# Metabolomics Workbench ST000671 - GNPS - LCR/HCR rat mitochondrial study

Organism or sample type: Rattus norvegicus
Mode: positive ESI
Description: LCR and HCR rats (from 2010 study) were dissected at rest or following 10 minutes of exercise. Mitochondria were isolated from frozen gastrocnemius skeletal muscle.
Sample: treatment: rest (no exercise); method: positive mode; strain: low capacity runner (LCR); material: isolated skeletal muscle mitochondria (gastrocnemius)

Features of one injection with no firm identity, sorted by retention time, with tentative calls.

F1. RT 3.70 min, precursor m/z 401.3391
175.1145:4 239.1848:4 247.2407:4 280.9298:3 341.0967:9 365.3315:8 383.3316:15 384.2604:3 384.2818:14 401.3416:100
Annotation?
Tentative composition C27H45O2+.

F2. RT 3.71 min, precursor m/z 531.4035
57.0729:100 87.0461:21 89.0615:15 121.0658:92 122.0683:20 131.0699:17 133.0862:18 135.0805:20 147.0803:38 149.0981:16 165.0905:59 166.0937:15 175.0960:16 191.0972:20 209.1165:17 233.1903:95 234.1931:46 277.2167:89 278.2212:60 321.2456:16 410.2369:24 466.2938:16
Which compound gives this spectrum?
Composition C33H55O5+; not identified further.

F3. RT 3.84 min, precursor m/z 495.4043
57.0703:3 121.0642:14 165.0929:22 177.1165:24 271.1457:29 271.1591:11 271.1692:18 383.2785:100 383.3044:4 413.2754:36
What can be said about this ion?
Tentative composition C30H55O5+. Another ion of the same compound would help confirm this. Confidence 0.62.
Peak formulas, by exact mass: 121.0642 = C8H9O+ | 271.1692 = C18H23O2+ | 383.2785 = C22H39O5+ (C8H16 lost)

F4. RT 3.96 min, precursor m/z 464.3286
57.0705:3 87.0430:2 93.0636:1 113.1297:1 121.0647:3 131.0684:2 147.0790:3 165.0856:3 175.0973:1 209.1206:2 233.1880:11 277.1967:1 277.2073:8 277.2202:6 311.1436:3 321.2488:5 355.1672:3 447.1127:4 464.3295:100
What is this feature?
Low-mass fragments fit 87.0430 C4H7O2+, 57.0705 C4H9+.

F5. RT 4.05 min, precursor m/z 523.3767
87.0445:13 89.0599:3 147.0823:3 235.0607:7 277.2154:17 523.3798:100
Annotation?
Low-mass fragments fit 89.0599 C4H9O2+, 87.0445 C4H7O2+. Possible markers: 89.0599 (polyethylene glycol unit).

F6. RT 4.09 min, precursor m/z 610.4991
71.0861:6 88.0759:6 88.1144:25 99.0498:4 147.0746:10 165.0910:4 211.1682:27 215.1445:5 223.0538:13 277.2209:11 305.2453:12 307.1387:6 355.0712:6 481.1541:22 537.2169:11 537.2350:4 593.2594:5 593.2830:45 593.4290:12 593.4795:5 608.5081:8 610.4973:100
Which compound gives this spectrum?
Low-mass fragments fit 88.0759 C4H10NO+, 71.0861 C5H11+.

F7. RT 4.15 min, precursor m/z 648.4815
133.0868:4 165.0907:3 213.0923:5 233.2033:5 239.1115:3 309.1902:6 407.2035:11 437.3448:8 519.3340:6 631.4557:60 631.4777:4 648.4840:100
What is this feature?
Losses from the precursor: NH3 to 631.4557. Formula candidates: C38H66NO7+ 0.84. If right, neutral C38H62O7, [M+NH4]+. If C38H66NO7+: assigned ions: 631.4557 C38H63O7+, 519.3340 C30H47O7+, 437.3448 C23H49O7+, 407.2035 C22H31O7+, 309.1902 C14H29O7+, 239.1115 C9H19O7+, 213.0923 C14H13O2+, 165.0907 C10H13O2+.

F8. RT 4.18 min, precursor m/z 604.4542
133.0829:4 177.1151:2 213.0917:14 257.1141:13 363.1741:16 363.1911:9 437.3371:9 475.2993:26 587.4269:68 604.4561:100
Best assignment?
Losses from the precursor: NH3 to 587.4269. Formula candidates: C31H62N3O8+ 0.09.

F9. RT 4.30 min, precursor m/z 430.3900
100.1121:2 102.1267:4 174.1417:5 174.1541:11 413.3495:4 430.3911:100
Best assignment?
Low-mass fragments fit 102.1267 C6H16N+, 100.1121 C6H14N+.

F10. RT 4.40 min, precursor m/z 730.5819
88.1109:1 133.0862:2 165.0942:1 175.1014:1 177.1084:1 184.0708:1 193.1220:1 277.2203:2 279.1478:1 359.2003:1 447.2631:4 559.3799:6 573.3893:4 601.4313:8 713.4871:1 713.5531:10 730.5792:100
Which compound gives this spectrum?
Losses from the precursor: NH3 to 713.5531. Low-mass fragments fit 88.1109 C5H14N+.

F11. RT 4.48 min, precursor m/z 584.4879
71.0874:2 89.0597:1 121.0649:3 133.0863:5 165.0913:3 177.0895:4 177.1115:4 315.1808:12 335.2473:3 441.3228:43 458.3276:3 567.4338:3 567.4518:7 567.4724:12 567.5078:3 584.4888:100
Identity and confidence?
Formula candidates: C34H66NO6+ 0.73. If C34H66NO6+: assigned ions: 441.3228 C25H45O6+, 315.1808 C16H27O6+, 177.0895 C11H13O2+, 165.0913 C10H13O2+, 121.0649 C8H9O+.

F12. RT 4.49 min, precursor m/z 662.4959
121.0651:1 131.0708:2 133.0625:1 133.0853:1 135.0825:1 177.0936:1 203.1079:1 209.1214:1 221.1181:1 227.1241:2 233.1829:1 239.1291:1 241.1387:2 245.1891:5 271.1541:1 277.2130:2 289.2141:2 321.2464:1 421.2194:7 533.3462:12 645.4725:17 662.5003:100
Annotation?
Losses from the precursor: NH3 to 645.4725. Low-mass fragments fit 131.0708 C6H11O3+.

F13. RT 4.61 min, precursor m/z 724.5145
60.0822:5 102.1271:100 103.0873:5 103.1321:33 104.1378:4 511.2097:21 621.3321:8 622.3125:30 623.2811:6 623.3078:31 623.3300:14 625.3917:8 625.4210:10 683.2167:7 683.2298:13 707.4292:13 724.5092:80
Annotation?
Low-mass fragments fit 103.0873 C4H11N2O+, 102.1271 C6H16N+.

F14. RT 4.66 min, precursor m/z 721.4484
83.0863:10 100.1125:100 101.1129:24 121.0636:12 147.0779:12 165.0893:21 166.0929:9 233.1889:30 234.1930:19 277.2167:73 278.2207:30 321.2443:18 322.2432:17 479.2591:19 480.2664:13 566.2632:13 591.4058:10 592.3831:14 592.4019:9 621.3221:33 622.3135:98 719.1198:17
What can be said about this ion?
Low-mass fragments fit 100.1125 C6H14N+, 83.0863 C6H11+.

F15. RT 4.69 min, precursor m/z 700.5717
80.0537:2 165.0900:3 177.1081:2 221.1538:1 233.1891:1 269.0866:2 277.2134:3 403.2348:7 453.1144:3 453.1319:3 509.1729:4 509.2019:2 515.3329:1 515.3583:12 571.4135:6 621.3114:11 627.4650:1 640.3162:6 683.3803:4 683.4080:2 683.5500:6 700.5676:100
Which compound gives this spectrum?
Losses from the precursor: NH3 to 683.5500.
